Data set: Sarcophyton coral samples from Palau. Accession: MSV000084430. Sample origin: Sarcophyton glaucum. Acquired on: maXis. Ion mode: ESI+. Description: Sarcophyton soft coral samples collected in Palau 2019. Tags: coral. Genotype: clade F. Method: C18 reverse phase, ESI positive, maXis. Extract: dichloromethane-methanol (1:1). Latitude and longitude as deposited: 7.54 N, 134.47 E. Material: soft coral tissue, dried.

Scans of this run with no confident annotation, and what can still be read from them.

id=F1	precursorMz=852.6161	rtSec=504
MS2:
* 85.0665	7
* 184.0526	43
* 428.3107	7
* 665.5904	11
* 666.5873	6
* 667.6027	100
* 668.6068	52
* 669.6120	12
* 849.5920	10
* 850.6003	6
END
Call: Tentative composition C48H87NO9P+.

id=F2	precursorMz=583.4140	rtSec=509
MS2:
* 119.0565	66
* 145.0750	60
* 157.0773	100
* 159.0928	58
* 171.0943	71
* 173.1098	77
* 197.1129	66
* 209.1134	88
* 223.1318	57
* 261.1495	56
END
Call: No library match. No confident formula.

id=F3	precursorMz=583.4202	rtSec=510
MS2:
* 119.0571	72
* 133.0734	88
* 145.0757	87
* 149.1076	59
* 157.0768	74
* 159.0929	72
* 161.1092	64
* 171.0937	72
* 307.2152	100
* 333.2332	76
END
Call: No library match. No confident formula. Low-mass fragments fit 149.1076 C9H13N2+, 145.0757 C9H9N2+.

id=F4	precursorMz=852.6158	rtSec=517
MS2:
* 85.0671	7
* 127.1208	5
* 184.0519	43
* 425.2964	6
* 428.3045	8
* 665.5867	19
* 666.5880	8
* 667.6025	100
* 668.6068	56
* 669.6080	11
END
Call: Tentative composition C48H87NO9P+.

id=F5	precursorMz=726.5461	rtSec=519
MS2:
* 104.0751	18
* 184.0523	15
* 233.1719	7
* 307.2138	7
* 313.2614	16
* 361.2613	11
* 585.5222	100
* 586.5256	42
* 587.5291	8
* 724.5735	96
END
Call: A weak lead: LPE 36:4, C41H76NO7P, [M+H]+. This scan alone may not settle the call.

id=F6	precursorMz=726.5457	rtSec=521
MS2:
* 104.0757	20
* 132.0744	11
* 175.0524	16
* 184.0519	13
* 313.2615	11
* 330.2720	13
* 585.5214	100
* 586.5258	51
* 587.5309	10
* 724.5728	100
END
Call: Tentative composition C41H77NO7P+. This scan alone may not settle the call.

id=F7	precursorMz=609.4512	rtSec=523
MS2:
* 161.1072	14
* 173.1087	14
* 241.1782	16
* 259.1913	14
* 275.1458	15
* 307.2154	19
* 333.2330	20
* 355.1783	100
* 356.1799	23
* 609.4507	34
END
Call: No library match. No confident formula. Low-mass fragments fit 161.1072 C10H13N2+.

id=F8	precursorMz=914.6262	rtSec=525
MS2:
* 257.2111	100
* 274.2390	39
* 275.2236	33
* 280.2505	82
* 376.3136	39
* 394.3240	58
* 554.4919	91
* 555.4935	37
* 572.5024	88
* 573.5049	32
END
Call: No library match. No confident formula.

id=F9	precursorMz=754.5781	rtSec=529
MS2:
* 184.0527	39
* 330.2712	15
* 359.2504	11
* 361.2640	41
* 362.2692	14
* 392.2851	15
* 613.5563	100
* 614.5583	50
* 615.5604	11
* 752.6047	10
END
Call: Tentative composition C43H81NO7P+.

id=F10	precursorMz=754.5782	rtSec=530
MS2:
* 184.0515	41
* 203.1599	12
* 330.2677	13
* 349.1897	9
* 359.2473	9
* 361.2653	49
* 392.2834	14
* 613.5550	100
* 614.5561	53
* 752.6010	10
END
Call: Tentative composition C43H81NO7P+.

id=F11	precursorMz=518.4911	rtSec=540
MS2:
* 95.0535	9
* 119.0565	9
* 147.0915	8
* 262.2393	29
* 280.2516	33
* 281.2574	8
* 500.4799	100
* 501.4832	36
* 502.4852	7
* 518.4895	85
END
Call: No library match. No confident formula. Neutral losses: H2O to 500.4799. Low-mass fragments fit 147.0915 C9H11N2+.

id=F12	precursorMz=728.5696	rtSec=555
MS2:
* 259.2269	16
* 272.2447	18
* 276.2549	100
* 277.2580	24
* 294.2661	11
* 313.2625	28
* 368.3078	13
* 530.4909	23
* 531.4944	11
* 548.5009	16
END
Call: Tentative composition C41H78NO9+. This scan alone may not settle the call.

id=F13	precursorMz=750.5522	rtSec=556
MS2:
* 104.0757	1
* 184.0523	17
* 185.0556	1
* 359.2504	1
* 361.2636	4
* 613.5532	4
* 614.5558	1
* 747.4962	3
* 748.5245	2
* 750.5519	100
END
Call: Probably HexCer 35:2;O3, C41H77NO9, as [M+Na]+. Another ion of the same compound would help confirm this.

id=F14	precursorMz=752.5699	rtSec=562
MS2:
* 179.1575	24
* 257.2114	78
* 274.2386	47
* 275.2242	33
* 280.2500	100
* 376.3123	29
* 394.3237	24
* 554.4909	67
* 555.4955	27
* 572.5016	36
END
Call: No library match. No confident formula.

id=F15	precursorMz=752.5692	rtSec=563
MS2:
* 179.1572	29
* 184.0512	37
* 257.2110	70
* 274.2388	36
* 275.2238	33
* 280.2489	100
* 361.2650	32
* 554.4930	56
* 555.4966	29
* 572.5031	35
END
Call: Assigned ions: 572.5031 C37H66NO3+, 554.4930 C37H64NO2+, 257.2110 C15H29O3+. Tentative composition C43H78NO9+.

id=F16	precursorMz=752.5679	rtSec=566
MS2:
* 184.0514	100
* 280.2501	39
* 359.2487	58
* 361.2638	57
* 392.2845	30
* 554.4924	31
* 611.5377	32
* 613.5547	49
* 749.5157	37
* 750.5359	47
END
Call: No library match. No confident formula.

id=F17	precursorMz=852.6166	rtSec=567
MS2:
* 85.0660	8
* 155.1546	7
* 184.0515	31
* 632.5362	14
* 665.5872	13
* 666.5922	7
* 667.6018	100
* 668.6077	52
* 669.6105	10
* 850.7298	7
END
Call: Tentative composition C48H87NO9P+.

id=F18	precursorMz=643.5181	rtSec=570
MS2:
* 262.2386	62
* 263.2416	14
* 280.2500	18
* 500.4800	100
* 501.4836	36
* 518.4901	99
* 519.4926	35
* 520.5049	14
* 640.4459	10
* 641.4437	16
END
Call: Tentative composition C36H72N2O5P+. Another ion of the same compound would help confirm this.

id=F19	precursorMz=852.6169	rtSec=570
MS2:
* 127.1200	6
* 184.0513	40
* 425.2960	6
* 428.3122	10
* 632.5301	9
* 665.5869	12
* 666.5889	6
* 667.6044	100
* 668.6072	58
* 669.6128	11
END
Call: Fragment formulas: 667.6044 C45H79O3+, 428.3122 C20H47NO6P+. Tentative composition C48H87NO9P+.

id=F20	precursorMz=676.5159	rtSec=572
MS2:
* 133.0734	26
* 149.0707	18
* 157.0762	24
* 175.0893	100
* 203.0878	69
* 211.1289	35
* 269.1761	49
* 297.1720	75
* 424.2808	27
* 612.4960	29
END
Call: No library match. No confident formula. Low-mass fragments fit 157.0762 C10H9N2+.

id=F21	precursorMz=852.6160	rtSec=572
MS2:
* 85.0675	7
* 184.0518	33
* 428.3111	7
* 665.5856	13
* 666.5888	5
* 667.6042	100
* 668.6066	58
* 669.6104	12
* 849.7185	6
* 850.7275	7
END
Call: Tentative composition C48H87NO9P+.

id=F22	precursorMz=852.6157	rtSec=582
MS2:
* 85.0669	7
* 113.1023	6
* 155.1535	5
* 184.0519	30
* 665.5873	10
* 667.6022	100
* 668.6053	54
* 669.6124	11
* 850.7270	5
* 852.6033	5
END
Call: Peaks explained: 667.6022 C45H79O3+, 665.5873 C45H77O3+. Tentative composition C48H87NO9P+.

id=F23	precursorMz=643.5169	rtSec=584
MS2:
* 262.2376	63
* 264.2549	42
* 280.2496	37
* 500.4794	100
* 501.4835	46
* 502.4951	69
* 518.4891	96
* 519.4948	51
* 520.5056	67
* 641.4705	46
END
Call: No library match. No confident formula. Neutral losses: C2H8NO4P to 502.4951.

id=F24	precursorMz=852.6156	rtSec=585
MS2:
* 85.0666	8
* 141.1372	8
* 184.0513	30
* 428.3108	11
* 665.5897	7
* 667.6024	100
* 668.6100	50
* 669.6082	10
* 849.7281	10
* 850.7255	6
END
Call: Fragment formulas: 668.6100 C41H83NO3P+, 667.6024 C45H79O3+. Tentative composition C48H87NO9P+.

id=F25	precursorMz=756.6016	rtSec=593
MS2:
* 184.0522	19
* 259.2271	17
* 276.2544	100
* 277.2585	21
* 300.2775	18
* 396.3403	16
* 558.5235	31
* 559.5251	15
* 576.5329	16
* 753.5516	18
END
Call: Tentative composition C43H82NO9+. This scan alone may not settle the call.

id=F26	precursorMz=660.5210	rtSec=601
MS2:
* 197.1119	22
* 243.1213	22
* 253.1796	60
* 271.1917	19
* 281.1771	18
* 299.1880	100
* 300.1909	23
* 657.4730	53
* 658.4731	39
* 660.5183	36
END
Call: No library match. No confident formula.

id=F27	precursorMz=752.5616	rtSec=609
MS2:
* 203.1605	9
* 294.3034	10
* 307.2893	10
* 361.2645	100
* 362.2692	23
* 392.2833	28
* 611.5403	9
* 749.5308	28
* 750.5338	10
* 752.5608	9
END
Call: Tentative composition C43H79NO7P+. This scan alone may not settle the call.

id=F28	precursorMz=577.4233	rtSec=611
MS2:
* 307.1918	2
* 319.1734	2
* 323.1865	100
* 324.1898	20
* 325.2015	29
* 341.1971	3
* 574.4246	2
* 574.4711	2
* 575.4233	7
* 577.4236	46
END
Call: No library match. Tentative formulas, best first: C33H57N2O6+, score 0.11.

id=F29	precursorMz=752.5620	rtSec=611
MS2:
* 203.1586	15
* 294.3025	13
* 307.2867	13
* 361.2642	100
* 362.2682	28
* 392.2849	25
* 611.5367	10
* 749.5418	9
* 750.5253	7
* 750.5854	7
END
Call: A weak lead: PE O-38:5, C43H78NO7P, [M+H]+. This scan alone may not settle the call.

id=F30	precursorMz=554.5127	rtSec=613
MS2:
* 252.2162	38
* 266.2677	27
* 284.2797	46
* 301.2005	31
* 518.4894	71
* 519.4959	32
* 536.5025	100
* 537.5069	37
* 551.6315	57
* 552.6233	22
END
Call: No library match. No confident formula. Neutral losses: H2O to 536.5025, 2 H2O to 518.4894.

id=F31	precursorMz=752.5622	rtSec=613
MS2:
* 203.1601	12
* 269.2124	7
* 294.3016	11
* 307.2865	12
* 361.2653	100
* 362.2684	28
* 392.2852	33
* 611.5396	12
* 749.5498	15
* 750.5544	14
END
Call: A weak lead: PE O-38:5, C43H78NO7P, [M+H]+. This scan alone may not settle the call.

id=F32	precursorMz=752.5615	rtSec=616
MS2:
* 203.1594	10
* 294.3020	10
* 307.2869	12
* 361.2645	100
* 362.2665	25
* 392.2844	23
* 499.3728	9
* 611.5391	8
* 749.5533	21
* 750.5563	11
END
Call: A weak lead: PE O-38:5, C43H78NO7P, [M+H]+. This scan alone may not settle the call.

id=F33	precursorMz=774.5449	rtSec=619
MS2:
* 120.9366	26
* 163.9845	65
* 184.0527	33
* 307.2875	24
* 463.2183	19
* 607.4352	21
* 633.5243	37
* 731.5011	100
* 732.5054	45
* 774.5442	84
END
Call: Tentative composition C43H78NNaO7P+. Another ion of the same compound would help confirm this.

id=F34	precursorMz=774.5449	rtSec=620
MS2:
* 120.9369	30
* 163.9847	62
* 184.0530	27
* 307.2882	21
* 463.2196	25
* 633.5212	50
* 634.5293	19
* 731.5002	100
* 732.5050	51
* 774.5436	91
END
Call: Tentative composition C43H78NNaO7P+. Another ion of the same compound would help confirm this.
